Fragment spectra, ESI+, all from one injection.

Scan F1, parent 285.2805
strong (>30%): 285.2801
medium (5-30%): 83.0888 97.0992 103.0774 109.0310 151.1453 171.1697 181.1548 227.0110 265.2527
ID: Ion formula C18H37O2+; adduct and structure open. This scan alone may not settle the call. RT = 7.6 min

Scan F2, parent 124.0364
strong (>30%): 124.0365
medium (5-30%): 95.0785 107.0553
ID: Tentative composition C4H7NNaO2+. This scan alone may not settle the call. RT = 7.7 min

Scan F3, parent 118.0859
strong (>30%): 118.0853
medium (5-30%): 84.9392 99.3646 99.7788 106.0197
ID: Tentative composition C5H12NO2+. This scan alone may not settle the call. RT = 7.8 min

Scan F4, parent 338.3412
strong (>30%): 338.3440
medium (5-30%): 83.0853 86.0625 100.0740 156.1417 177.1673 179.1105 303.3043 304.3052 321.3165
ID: Likely the lipid FA 22:1 amide (C22H43NO, [M+H]+). RT = 7.8 min

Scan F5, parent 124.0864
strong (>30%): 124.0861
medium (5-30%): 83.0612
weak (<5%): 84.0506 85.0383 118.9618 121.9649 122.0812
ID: Ion formula C6H10N3+; adduct and structure open. This scan alone may not settle the call. RT = 9.2 min

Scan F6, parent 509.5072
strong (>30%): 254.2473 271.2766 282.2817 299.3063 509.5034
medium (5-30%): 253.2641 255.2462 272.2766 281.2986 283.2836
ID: Tentative composition C32H65N2O2+. This scan alone may not settle the call. RT = 9.3 min

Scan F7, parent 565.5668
strong (>30%): 282.2797 [C18H36NO+] 299.3066 [C18H39N2O+] 310.3106 [C20H40NO+] 327.3371 [C20H43N2O+] 565.5674 [precursor]
medium (5-30%): 281.2955 [C18H37N2+] 283.2808 300.3110 309.3279 [C20H41N2+] 311.3142
ID: [M+H]+ of C36H72N2O2; probably N-[2-(hexadecanoylamino)ethyl]octadecanamide, CCCCCCCCCCCCCCCCCC(=O)NCCNC(=O)CCCCCCCCCCCCCCC or a near isomer. Likely class: Fatty Acyls. Confidence 0.73. RT = 9.6 min.
Ranked candidates for C36H72N2O2 [M+H]+: 0.73 N-[2-(hexadecanoylamino)ethyl]octadecanamide, CCCCCCCCCCCCCCCCCC(=O)NCCNC(=O)CCCCCCCCCCCCCCC | 0.27 other

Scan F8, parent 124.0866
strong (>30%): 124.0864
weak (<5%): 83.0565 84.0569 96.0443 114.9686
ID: Ion formula C6H10N3+; adduct and structure open. This scan alone may not settle the call. RT = 9.9 min
